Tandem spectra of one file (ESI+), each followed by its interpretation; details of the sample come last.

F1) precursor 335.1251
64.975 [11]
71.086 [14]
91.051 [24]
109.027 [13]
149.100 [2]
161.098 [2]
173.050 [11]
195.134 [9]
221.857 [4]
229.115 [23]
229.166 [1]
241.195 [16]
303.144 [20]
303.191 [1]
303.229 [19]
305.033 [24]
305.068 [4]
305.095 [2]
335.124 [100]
Best ion formula, uncertain: C19H20NaO4+.

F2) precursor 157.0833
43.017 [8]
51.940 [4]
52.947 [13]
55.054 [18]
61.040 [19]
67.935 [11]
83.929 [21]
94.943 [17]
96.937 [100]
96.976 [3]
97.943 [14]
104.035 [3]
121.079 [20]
Reads as inorganic or metal-containing ion. A better scan would help confirm this. Estimated probability 0.78.

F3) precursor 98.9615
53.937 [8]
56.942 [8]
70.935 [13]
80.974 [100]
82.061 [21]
Reads as inorganic or metal-containing ion. Estimated probability 0.80.

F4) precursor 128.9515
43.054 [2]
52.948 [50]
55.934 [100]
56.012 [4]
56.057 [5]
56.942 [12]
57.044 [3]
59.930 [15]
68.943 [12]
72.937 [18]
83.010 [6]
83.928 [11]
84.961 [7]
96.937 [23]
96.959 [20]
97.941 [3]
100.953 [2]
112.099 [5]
Reads as inorganic or metal-containing ion. Estimated probability 0.80.

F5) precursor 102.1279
41.039 [7] (C3H5+ (C3H11N lost))
43.053 [2]
44.050 [17] (C2H6N+ (C4H10 lost))
46.029 [10]
46.065 [47] (C2H8N+ (C4H8 lost))
57.070 [7] (C4H9+ (C2H7N lost))
58.065 [100] (C3H8N+ (C3H8 lost))
59.073 [4]
60.080 [2]
72.081 [22] (C4H10N+ (C2H6 lost))
72.936 [6]
74.058 [3]
74.096 [66] (C4H12N+ (C2H4 lost))
102.127 [50] (C6H16N+ (precursor))
Likely Triethylamine, CCN(CC)CC (C6H15N, [M+H]+). Likely class: Organonitrogen compounds. Estimated probability 0.80.
Candidates for C6H15N [M+H]+, with the chance of each: Triethylamine, CCN(CC)CC: 0.80 | none of these: 0.20

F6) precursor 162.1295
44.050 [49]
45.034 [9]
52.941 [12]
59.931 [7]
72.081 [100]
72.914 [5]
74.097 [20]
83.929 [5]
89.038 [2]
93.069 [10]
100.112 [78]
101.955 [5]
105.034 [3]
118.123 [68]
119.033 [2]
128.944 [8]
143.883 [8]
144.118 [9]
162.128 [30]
Small ions: 100.112 C6H14N+, 74.097 C4H12N+, 72.081 C4H10N+. No confident formula. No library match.

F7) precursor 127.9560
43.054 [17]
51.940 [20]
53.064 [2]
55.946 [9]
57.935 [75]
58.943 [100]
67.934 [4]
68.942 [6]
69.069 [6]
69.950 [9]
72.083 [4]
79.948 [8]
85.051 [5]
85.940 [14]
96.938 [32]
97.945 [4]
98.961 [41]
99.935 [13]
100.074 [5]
Reads as inorganic or metal-containing ion. Estimated probability 0.80.

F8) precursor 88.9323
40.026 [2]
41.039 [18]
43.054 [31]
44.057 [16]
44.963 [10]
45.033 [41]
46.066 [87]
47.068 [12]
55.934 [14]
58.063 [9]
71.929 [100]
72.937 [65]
Probably not a sample metabolite as such: iron adduct ion, FeHO2+. Estimated probability 0.97.

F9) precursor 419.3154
57.070 [100] (C4H9+)
60.082 [5]
69.069 [2]
71.086 [64] (C5H11+)
85.102 [46] (C6H13+)
100.114 [4]
108.045 [6]
149.022 [95]
150.025 [5]
220.934 [3]
277.191 [3]
279.812 [2]
281.801 [2]
282.896 [4]
317.117 [10]
319.008 [2]
324.806 [15]
325.815 [2]
355.093 [3]
361.115 [5]
402.222 [3]
Best ion formula, uncertain: C26H43O4+. The call may need more than this one scan. Estimated probability 0.77.

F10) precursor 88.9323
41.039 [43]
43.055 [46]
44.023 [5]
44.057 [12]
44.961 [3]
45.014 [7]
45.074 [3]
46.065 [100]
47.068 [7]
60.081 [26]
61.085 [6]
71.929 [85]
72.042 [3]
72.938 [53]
Probably not a sample metabolite as such: iron adduct ion, FeHO2+. Estimated probability 0.97.

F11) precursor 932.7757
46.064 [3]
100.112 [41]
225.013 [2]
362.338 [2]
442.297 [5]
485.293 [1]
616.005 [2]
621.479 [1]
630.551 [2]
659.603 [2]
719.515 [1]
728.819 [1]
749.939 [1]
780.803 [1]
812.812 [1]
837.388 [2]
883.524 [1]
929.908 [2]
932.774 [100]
Small ions: 100.112 C6H14N+, 46.064 C2H8N+. No confident formula. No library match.

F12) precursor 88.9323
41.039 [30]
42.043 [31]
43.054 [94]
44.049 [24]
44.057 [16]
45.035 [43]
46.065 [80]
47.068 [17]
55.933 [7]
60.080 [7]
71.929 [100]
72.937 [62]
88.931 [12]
Probably not a sample metabolite as such: iron adduct ion, FeHO2+. Estimated probability 0.97.

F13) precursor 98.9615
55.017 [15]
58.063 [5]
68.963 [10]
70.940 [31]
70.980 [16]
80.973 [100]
Reads as inorganic or metal-containing ion. Estimated probability 0.80.

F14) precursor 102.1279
41.038 [10] (C3H5+ (C3H11N lost))
44.050 [13] (C2H6N+ (C4H10 lost))
45.034 [3]
46.065 [47] (C2H8N+ (C4H8 lost))
57.069 [10] (C4H9+ (C2H7N lost))
57.933 [5]
58.065 [100] (C3H8N+ (C3H8 lost))
72.081 [16] (C4H10N+ (C2H6 lost))
72.936 [3]
73.087 [3]
73.941 [5]
74.096 [79] (C4H12N+ (C2H4 lost))
102.127 [77] (C6H16N+ (precursor))
Likely Triethylamine, CCN(CC)CC (C6H15N, [M+H]+). Estimated probability 0.80.
Candidates for C6H15N [M+H]+, with the chance of each: Triethylamine, CCN(CC)CC: 0.80 | none of these: 0.20

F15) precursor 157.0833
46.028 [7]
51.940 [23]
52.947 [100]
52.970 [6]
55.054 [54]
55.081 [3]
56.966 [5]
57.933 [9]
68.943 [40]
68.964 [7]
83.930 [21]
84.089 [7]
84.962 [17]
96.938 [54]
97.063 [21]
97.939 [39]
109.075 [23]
Neutral losses: C2H4O2 to 97.063. Small ions: 109.075 C6H9N2+. No confident formula. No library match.

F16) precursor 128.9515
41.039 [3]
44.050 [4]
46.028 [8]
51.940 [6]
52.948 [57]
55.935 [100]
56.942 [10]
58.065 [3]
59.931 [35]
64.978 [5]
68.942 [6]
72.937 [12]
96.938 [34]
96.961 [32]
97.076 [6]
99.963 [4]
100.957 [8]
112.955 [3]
Reads as inorganic or metal-containing ion. Estimated probability 0.80.

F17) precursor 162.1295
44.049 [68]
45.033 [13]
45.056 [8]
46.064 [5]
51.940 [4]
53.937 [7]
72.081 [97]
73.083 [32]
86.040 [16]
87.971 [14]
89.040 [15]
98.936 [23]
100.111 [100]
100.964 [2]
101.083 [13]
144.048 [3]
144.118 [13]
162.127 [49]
Neutral losses: H2O to 144.118. Small ions: 100.111 C6H14N+, 72.081 C4H10N+, 44.049 C2H6N+. No confident formula. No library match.

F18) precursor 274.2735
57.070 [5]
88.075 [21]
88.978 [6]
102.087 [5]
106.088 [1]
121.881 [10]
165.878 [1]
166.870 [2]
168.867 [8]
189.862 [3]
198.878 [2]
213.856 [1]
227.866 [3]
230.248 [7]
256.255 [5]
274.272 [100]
Ion formula C16H36NO2+; adduct and structure open.

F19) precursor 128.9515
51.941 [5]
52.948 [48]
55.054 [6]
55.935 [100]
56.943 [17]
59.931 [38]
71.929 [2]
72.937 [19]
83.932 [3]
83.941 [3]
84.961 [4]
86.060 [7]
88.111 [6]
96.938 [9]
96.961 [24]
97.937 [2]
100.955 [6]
Reads as inorganic or metal-containing ion. Estimated probability 0.80.

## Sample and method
Organism: Homo sapiens
Instrument: 6545 Q-TOF LC/MS
Data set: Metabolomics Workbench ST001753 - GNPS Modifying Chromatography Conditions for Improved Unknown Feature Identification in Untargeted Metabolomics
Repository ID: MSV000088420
